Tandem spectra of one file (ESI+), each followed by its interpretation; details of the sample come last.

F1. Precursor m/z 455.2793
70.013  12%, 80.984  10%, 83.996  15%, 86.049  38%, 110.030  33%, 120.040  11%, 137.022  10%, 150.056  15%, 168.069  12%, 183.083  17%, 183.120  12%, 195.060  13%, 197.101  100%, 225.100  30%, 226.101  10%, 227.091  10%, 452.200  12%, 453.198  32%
No confident formula. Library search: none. Elutes at 3.3 min.

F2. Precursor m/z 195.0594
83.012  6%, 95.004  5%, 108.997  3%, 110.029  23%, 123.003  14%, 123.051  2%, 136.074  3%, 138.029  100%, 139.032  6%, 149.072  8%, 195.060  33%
No confident formula. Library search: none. Elutes at 2.8 min.

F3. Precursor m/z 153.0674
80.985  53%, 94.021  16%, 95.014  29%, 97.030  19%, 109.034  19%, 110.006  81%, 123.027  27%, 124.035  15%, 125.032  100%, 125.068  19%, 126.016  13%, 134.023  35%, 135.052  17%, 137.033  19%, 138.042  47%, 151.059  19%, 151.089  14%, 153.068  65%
Best ion formula, uncertain: C7H9N2O2+. This scan alone may not settle the call. Elutes at 2.3 min.

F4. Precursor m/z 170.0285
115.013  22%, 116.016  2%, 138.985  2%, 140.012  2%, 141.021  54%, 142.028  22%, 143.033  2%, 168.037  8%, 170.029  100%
Probably not a sample metabolite as such: calcium adduct ion, CaC9H8N+. Elutes at 2.6 min.

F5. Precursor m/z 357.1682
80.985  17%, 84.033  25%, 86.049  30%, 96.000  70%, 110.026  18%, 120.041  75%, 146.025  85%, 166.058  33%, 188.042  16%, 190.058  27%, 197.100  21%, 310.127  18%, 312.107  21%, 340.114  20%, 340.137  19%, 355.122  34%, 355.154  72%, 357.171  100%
Losses from the precursor: C2H7N to 312.107. No confident formula. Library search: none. Elutes at 2.9 min.

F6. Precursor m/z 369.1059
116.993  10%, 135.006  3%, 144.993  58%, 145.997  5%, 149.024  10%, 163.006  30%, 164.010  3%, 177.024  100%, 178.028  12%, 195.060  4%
Formula candidates: C17H16F3N2O4+, score 0.13. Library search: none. Elutes at 1.9 min.

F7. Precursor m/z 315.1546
80.984  4%, 84.033  4%, 95.004  4%, 103.010  9%, 105.025  7%, 125.033  7%, 145.067  4% [C7H13OS+], 149.026  6%, 152.059  5%, 159.084  4% [C8H15OS+], 167.086  100% [C13H11+], 168.091  12%, 190.057  4%, 253.170  3%, 271.158  3%, 313.112  3%, 313.139  3%, 315.155  22% [C18H23N2OS+ (precursor)]
Best ion formula, uncertain: C18H23N2OS+. Elutes at 4.0 min.

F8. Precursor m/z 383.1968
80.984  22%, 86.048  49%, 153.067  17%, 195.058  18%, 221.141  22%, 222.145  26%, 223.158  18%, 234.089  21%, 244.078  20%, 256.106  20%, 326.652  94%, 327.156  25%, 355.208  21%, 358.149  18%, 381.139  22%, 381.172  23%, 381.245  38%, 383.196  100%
Losses from the precursor: C6H10O5 to 221.141. No confident formula. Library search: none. Elutes at 4.4 min.

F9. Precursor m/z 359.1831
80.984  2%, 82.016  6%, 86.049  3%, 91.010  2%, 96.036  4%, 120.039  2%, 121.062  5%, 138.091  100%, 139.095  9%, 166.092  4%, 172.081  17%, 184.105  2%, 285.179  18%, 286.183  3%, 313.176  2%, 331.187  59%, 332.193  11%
Losses from the precursor: CO to 331.187. No confident formula. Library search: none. Elutes at 4.3 min.

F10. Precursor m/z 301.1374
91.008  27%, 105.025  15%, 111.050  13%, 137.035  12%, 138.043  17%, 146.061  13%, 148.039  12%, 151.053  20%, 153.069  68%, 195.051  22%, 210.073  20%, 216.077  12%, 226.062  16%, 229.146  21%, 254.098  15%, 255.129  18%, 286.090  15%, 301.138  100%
Losses from the precursor: C3H9NO2 to 210.073. No confident formula. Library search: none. Elutes at 3.9 min.

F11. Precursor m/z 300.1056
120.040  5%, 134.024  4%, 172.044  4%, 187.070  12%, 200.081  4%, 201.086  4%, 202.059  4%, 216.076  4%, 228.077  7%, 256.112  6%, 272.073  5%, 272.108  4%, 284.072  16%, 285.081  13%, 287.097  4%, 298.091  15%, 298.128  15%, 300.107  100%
Losses from the precursor: C2H4 to 272.073. No confident formula. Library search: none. Elutes at 2.6 min.

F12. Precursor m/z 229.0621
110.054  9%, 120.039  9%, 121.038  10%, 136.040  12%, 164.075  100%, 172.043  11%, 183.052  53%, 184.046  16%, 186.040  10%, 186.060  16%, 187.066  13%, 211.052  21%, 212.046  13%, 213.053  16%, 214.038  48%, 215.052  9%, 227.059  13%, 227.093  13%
Best ion formula, uncertain: C12H9N2O3+. This scan alone may not settle the call. Much of the strong signal is not assigned to this ion. Elutes at 3.4 min.

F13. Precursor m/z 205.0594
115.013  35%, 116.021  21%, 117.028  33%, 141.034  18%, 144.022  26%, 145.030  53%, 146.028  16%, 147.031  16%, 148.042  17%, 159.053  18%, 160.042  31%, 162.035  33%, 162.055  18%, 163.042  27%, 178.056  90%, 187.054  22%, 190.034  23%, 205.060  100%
Losses from the precursor: CH2O2 to 159.053. No confident formula. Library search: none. Elutes at 3.0 min.

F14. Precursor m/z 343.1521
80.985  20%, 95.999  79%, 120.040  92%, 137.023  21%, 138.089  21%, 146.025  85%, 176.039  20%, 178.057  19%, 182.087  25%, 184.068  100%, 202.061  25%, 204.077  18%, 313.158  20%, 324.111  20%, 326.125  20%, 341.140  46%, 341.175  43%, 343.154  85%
Losses from the precursor: NH3 to 326.125. No confident formula. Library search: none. Elutes at 3.1 min.

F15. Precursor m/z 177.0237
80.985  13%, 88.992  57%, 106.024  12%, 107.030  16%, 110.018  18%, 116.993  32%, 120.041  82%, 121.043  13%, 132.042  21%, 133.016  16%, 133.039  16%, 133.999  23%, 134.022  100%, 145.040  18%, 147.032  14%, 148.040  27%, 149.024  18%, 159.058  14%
Probably not a sample metabolite as such: calcium adduct ion, CaC5H12NOCl+. Elutes at 2.6 min.

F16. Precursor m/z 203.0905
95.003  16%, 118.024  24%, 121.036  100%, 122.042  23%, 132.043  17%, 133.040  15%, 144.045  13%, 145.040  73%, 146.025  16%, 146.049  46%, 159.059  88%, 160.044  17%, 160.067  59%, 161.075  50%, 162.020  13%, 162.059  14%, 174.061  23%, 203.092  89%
No confident formula. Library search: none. Elutes at 3.8 min.

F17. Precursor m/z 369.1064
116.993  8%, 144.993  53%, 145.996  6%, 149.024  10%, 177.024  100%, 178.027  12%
Formula candidates: C17H16F3N2O4+, score 0.28. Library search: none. Elutes at 2.6 min.

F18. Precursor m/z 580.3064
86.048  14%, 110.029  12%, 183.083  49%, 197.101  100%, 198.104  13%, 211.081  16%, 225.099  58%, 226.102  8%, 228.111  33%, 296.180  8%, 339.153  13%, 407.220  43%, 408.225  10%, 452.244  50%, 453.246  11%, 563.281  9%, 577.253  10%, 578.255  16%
Formula candidates: C29H46N3O7S+, score 0.11. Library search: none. Elutes at 3.1 min.

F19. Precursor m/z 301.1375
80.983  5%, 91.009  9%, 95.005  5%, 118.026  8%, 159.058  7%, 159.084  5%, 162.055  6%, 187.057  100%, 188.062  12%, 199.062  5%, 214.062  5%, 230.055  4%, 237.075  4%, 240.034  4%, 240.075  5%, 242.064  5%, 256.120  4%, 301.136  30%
Formula candidates: C17H21N2OS+, score 0.28. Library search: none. Elutes at 4.3 min.

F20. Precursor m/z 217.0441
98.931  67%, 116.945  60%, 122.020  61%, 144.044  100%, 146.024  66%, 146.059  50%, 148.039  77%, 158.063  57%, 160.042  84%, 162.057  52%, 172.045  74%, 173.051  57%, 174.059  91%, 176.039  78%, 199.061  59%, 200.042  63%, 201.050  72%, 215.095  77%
Reads as inorganic or metal-containing ion. This scan alone may not settle the call. Elutes at 2.2 min.

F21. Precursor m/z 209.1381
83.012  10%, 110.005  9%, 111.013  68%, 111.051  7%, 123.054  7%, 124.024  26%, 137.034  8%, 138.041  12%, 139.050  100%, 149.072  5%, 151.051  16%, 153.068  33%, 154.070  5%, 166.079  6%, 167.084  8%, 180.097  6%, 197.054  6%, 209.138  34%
No confident formula. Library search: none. Elutes at 3.9 min.

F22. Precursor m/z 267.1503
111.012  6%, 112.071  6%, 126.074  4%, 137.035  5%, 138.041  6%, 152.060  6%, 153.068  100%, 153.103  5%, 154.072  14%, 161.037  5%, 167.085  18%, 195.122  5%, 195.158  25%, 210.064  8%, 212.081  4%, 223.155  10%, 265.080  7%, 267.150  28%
Best ion formula, uncertain: C17H19N2O+. Much of the strong signal is not assigned to this ion. Elutes at 3.8 min.

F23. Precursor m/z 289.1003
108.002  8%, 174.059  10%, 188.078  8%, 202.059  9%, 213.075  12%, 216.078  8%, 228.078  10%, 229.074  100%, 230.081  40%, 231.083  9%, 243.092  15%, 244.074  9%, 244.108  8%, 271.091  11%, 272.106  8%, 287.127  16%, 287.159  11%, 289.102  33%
Formula candidates: C15H14FN2O3+, score 0.29. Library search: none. Elutes at 2.9 min.

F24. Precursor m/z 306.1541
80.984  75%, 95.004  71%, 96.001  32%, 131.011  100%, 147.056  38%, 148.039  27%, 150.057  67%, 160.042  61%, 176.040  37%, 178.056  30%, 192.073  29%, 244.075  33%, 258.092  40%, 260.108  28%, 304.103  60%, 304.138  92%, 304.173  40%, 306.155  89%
Best ion formula, uncertain: C13H24NO7+. The call may need more than this one scan. Much of the strong signal is not assigned to this ion. Elutes at 2.8 min.

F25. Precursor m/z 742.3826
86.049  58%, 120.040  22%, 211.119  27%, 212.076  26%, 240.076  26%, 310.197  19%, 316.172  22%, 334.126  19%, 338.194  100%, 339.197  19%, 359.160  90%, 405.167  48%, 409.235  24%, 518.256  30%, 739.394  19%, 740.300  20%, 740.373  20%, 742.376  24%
No confident formula. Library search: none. Elutes at 3.6 min.

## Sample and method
MS platform: impact HD
Extract: 50% methanol in water
Time: day 0
Run type: medium control
Material: ground coffee culture extract
Data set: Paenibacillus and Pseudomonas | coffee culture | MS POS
